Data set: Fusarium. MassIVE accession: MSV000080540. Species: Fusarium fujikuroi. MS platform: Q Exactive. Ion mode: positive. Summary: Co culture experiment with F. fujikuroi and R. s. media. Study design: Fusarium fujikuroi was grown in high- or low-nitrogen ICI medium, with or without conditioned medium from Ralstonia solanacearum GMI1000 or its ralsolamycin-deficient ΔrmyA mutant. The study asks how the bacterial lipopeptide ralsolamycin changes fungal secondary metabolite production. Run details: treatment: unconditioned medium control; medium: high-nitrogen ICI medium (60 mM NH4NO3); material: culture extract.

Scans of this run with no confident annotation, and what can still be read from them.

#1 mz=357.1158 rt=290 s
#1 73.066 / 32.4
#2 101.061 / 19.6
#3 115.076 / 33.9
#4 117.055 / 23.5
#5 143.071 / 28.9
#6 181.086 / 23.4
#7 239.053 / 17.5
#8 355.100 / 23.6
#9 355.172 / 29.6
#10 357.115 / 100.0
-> Fragments with one fitting formula: 117.055 C5H9O3+, 115.076 C6H11O2+, 101.061 C5H9O2+. No confident formula. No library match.

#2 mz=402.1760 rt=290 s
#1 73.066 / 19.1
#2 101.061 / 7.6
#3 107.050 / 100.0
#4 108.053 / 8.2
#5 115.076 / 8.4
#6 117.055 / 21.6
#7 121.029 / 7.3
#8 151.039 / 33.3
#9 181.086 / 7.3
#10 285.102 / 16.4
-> Candidate ion formulas, none certain: C18H28NO9+, score 0.59. Under C18H28NO9+: main product ions: 181.086 C10H13O3+, 151.039 C8H7O3+, 121.029 C7H5O2+, 117.055 C5H9O3+, 115.076 C6H11O2+, 107.050 C7H7O+, 101.061 C5H9O2+, 73.066 C4H9O+. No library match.

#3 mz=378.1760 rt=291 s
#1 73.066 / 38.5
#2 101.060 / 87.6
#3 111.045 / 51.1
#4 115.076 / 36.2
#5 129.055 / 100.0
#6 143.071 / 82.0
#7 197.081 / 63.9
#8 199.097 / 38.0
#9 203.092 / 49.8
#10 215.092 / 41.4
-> Candidate ion formulas, none certain: C16H28NO9+, score 0.83. Under C16H28NO9+: fragments: 215.092 C10H15O5+, 203.092 C9H15O5+, 199.097 C10H15O4+, 197.081 C10H13O4+, 129.055 C6H9O3+, 115.076 C6H11O2+, 111.045 C6H7O2+, 101.060 C5H9O2+, 73.066 C4H9O+. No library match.

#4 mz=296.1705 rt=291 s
#1 71.087 / 35.0 (C5H11+)
#2 101.061 / 11.7 (C5H9O2+)
#3 115.076 / 16.3 (C6H11O2+)
#4 117.055 / 10.8 (C5H9O3+)
#5 155.068 / 24.4
#6 159.065 / 15.9 (C7H11O4+)
#7 243.123 / 100.0 (C12H19O5+ (2 H2O + NH3 lost))
#8 244.126 / 15.2
#9 255.120 / 60.6
#10 261.133 / 14.2 (C12H21O6+ (H2O + NH3 lost))
-> Ion formula probably C12H26NO7+.

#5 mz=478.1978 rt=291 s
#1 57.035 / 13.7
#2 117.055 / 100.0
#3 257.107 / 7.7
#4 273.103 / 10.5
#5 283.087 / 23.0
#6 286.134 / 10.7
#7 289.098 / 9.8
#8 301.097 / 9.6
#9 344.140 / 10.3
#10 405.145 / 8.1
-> Fragments with one fitting formula: 117.055 C5H9O3+. No confident formula. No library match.

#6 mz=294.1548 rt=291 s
#1 71.087 / 30.1 (C5H11+)
#2 101.060 / 37.1 (C5H9O2+)
#3 115.076 / 30.9 (C6H11O2+)
#4 117.055 / 32.3 (C5H9O3+)
#5 121.029 / 23.1 (C7H5O2+)
#6 143.071 / 29.8
#7 159.065 / 51.5 (C7H11O4+)
#8 243.123 / 100.0
#9 255.120 / 59.1
#10 292.202 / 21.9
-> Ion C12H24NO7+, likely [M+NH4]+ of C12H20O7; structure open. A better scan would help confirm this.

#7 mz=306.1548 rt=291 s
#1 73.066 / 20.9 (C4H9O+)
#2 83.050 / 34.3 (C5H7O+)
#3 101.060 / 100.0 (C5H9O2+)
#4 111.045 / 14.2 (C6H7O2+)
#5 115.076 / 13.1 (C6H11O2+)
#6 129.055 / 64.8 (C6H9O3+)
#7 137.097 / 8.4 (C9H13O+)
#8 143.071 / 82.5
#9 165.091 / 36.6 (C10H13O2+)
#10 171.065 / 27.4 (C8H11O4+)
-> Ion formula probably C13H24NO7+.

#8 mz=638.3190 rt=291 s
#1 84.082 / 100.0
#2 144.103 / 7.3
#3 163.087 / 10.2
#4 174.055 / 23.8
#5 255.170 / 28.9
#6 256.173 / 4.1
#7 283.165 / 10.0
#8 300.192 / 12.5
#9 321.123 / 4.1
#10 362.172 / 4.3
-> Fragments with one fitting formula: 144.103 C7H14NO2+, 84.082 C5H10N+. Possible markers: 84.082 (lysine or pipecolate immonium). No confident formula. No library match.

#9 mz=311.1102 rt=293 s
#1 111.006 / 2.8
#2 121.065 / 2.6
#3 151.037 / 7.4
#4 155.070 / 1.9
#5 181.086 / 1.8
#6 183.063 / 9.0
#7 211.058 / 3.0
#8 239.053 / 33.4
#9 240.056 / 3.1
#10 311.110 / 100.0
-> Fragments with one fitting formula: 121.065 C8H9O+. Candidate ion formulas, none certain: C13H20NaO7+, score 0.16. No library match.

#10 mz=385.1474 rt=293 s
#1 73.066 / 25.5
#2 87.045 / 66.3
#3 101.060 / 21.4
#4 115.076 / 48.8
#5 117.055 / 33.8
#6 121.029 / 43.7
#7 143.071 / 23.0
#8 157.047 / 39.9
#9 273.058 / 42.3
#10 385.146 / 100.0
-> Fragments with one fitting formula: 117.055 C5H9O3+, 115.076 C6H11O2+, 101.060 C5H9O2+, 87.045 C4H7O2+. No confident formula. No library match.

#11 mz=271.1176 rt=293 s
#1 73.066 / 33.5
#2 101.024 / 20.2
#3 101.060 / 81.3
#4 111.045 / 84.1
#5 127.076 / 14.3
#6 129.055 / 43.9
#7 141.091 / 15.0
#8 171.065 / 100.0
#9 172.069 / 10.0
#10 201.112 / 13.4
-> Candidate ion formulas, none certain: C13H19O6+, score 0.83. If right, neutral C13H18O6, [M+H]+. Under C13H19O6+: main product ions: 201.112 C10H17O4+, 171.065 C8H11O4+, 141.091 C8H13O2+, 129.055 C6H9O3+, 127.076 C7H11O2+, 111.045 C6H7O2+, 101.060 C5H9O2+, 101.024 C4H5O3+, 73.066 C4H9O+. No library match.

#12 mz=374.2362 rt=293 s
#1 73.066 / 8.9 (C4H9O+)
#2 88.022 / 11.5 (C3H6NS+)
#3 101.060 / 7.4 (C5H9O2+)
#4 109.102 / 5.2 (C8H13+)
#5 117.055 / 5.2 (C5H9O3+)
#6 134.028 / 100.0 (C4H8NO2S+)
#7 135.117 / 5.6 (C10H15+)
#8 149.133 / 6.9 (C11H17+)
#9 203.180 / 11.8 (C15H23+)
#10 205.196 / 16.7 (C15H25+)
-> Ion formula probably C19H36NO4S+.

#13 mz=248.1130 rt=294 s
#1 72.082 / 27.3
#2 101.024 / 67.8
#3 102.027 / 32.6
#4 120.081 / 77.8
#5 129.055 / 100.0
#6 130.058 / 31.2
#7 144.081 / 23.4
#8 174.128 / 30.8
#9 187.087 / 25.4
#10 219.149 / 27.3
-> Neutral losses: C6H8O6 to 72.082. Candidate ion formulas, none certain: C10H18NO6+, score 0.52. If right, neutral C10H17NO6, [M+H]+. Under C10H18NO6+: assigned ions: 129.055 C6H9O3+, 120.081 C8H10N+, 101.024 C4H5O3+, 72.082 C4H10N+. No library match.

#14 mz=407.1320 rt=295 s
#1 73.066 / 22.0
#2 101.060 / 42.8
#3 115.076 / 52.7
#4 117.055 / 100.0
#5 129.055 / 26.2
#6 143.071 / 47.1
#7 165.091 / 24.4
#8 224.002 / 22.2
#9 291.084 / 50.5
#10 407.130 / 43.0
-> Fragments with one fitting formula: 129.055 C6H9O3+, 117.055 C5H9O3+, 115.076 C6H11O2+, 101.060 C5H9O2+. Candidate ion formulas, none certain: C14H24N4O8P+, score 0.22. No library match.

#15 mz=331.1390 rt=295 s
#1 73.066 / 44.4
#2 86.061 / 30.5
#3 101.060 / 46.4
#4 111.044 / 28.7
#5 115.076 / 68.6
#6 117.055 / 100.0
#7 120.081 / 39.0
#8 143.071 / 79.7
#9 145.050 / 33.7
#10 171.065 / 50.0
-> Fragments with one fitting formula: 120.081 C8H10N+, 117.055 C5H9O3+, 115.076 C6H11O2+, 111.044 C6H7O2+, 101.060 C5H9O2+, 86.061 C4H8NO+, 73.066 C4H9O+. Possible markers: 120.081 (phenylalanine immonium). No confident formula. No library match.

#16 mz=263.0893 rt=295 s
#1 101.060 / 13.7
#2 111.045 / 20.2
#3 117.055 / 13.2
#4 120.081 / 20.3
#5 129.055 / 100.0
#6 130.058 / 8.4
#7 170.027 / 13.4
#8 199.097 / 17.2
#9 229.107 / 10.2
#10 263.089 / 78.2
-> Fragments with one fitting formula: 129.055 C6H9O3+, 120.081 C8H10N+, 117.055 C5H9O3+, 111.045 C6H7O2+, 101.060 C5H9O2+. Possible markers: 120.081 (phenylalanine immonium). No confident formula. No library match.

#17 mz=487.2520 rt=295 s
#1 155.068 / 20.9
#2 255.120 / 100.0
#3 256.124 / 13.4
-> Candidate ion formulas, none certain: C22H40NaO10+, score 0.09. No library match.

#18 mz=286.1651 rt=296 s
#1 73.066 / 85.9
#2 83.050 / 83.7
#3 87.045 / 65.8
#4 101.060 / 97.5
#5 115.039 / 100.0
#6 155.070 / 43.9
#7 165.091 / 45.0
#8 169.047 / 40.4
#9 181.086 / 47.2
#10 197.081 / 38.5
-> Candidate ion formulas, none certain: C14H24NO5+, score 0.90. Under C14H24NO5+: assigned ions: 197.081 C10H13O4+, 181.086 C10H13O3+, 165.091 C10H13O2+, 155.070 C8H11O3+, 115.039 C5H7O3+, 101.060 C5H9O2+, 87.045 C4H7O2+, 83.050 C5H7O+, 73.066 C4H9O+. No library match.

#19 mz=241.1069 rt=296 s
#1 83.050 / 4.1 (C5H7O+)
#2 109.029 / 11.3 (C6H5O2+)
#3 115.076 / 5.7 (C6H11O2+)
#4 135.081 / 18.8 (C9H11O+)
#5 139.076 / 50.1 (C8H11O2+)
#6 140.079 / 5.1
#7 163.075 / 13.1 (C10H11O2+ (C2H6O3 lost))
#8 181.086 / 100.0 (C10H13O3+ (C2H4O2 lost))
#9 182.090 / 12.7
#10 241.105 / 4.6
-> Ion formula probably C12H17O5+.

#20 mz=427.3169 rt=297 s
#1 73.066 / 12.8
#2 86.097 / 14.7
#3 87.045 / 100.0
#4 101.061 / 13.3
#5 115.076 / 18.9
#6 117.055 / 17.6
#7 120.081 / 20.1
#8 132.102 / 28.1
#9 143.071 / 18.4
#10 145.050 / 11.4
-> Fragments with one fitting formula: 132.102 C6H14NO2+, 120.081 C8H10N+, 117.055 C5H9O3+, 115.076 C6H11O2+, 101.061 C5H9O2+, 87.045 C4H7O2+, 86.097 C5H12N+. Possible markers: 120.081 (phenylalanine immonium). Candidate ion formulas, none certain: C23H43N2O5+, score 0.44. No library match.

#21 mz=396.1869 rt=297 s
#1 73.066 / 36.5 (C4H9O+)
#2 101.061 / 41.8 (C5H9O2+)
#3 115.076 / 76.0 (C6H11O2+)
#4 117.055 / 79.7 (C5H9O3+)
#5 143.071 / 100.0
#6 158.025 / 48.1
#7 159.065 / 83.9 (C7H11O4+)
#8 229.071 / 30.0
#9 256.133 / 47.1
#10 378.243 / 40.6
-> Ion formula probably C16H30NO10+.

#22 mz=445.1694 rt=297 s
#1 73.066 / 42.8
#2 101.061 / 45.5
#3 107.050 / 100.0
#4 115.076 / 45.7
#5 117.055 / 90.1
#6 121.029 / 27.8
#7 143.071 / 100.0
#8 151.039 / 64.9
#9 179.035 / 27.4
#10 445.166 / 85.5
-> Fragments with one fitting formula: 117.055 C5H9O3+, 115.076 C6H11O2+, 107.050 C7H7O+, 101.061 C5H9O2+. No confident formula. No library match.

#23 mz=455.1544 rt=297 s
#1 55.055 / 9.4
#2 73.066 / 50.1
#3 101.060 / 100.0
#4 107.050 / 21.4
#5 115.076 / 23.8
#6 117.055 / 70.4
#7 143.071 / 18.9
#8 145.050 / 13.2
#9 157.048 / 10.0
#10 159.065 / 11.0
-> Fragments with one fitting formula: 117.055 C5H9O3+, 115.076 C6H11O2+, 107.050 C7H7O+, 101.060 C5H9O2+. No confident formula. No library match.

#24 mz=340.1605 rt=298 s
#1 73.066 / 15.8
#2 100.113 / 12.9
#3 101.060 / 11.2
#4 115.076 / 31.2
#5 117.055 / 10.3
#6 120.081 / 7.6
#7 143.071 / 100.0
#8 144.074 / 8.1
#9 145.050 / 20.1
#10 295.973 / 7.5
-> Candidate ion formulas, none certain: C13H26NO9+, score 0.73. Under C13H26NO9+: assigned ions: 145.050 C6H9O4+, 117.055 C5H9O3+, 115.076 C6H11O2+, 101.060 C5H9O2+, 73.066 C4H9O+. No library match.

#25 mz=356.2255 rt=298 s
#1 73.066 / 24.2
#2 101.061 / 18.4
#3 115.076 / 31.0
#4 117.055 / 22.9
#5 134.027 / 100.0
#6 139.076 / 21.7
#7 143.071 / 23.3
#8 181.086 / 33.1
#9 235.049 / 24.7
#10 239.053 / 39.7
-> Fragments with one fitting formula: 117.055 C5H9O3+, 115.076 C6H11O2+, 101.061 C5H9O2+. No confident formula. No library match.

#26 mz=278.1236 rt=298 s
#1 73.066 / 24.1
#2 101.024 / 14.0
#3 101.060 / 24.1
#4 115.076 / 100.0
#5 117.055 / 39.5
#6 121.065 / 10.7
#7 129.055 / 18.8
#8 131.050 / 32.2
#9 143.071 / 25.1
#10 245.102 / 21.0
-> Fragments with one fitting formula: 129.055 C6H9O3+, 117.055 C5H9O3+, 115.076 C6H11O2+, 101.060 C5H9O2+, 101.024 C4H5O3+, 73.066 C4H9O+. No confident formula. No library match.

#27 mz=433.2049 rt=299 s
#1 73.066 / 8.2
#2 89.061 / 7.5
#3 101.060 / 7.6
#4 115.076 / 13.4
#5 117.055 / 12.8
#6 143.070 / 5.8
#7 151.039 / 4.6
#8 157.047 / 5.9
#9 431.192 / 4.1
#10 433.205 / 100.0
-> Fragments with one fitting formula: 117.055 C5H9O3+, 115.076 C6H11O2+, 101.060 C5H9O2+, 89.061 C4H9O2+. Possible markers: 89.061 (polyethylene glycol unit). No confident formula. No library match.

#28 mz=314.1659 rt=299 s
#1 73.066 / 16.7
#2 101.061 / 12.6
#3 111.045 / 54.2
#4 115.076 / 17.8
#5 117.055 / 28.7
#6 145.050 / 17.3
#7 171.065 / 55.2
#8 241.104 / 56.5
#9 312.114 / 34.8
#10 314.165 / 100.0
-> Fragments with one fitting formula: 111.045 C6H7O2+, 101.061 C5H9O2+. No confident formula. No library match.

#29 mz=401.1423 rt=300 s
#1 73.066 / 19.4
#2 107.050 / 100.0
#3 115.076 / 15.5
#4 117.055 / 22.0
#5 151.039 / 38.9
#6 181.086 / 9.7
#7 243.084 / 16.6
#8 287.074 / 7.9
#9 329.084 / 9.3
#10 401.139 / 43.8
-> Fragments with one fitting formula: 117.055 C5H9O3+, 115.076 C6H11O2+, 107.050 C7H7O+. Candidate ion formulas, none certain: C22H25O5S+, score 0.13. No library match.

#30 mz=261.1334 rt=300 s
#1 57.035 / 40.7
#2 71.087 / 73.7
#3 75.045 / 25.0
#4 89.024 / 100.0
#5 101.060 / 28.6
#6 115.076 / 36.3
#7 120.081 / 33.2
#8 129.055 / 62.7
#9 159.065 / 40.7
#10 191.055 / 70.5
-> Neutral losses: C6H10O4 to 115.076. Fragments with one fitting formula: 129.055 C6H9O3+, 120.081 C8H10N+, 115.076 C6H11O2+, 101.060 C5H9O2+, 89.024 C3H5O3+, 75.045 C3H7O2+. Possible markers: 120.081 (phenylalanine immonium). No confident formula. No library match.

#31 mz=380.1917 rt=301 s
#1 57.035 / 8.2 (C3H5O+)
#2 73.066 / 16.8 (C4H9O+)
#3 101.060 / 18.6 (C5H9O2+)
#4 115.076 / 48.0 (C6H11O2+)
#5 117.055 / 87.5 (C5H9O3+)
#6 120.081 / 16.3
#7 129.055 / 46.1 (C6H9O3+)
#8 143.071 / 100.0
#9 145.050 / 11.7 (C6H9O4+)
#10 203.092 / 53.9 (C9H15O5+)
-> Ion C16H30NO9+, likely [M+NH4]+ of C16H26O9; structure open.

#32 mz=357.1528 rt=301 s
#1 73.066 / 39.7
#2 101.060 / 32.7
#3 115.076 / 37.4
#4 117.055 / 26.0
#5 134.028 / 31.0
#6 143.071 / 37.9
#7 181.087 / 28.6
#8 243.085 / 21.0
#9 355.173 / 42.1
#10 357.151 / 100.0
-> Fragments with one fitting formula: 117.055 C5H9O3+, 115.076 C6H11O2+, 101.060 C5H9O2+, 73.066 C4H9O+. No confident formula. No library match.

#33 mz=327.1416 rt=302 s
#1 73.066 / 27.1 (C4H9O+)
#2 101.061 / 14.0 (C5H9O2+)
#3 107.050 / 9.2 (C7H7O+)
#4 115.076 / 17.8 (C6H11O2+)
#5 117.055 / 25.7 (C5H9O3+)
#6 143.071 / 30.5
#7 145.050 / 9.5 (C6H9O4+)
#8 227.089 / 18.6 (C9H16NaO5+)
#9 255.084 / 58.5 (C10H16NaO6+ (C4H8O lost))
#10 327.142 / 100.0 (C14H24NaO7+ precursor)
-> Ion C14H24NaO7+, likely [M+Na]+ of C14H24O7; structure open. Another ion of the same compound would help confirm this.

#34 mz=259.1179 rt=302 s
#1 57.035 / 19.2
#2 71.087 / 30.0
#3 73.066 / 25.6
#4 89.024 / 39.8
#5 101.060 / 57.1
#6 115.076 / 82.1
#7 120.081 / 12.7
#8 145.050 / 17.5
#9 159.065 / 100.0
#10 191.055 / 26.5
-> Neutral losses: C5H8 to 191.055. Fragments with one fitting formula: 120.081 C8H10N+, 115.076 C6H11O2+, 101.060 C5H9O2+, 89.024 C3H5O3+, 73.066 C4H9O+. No confident formula. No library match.
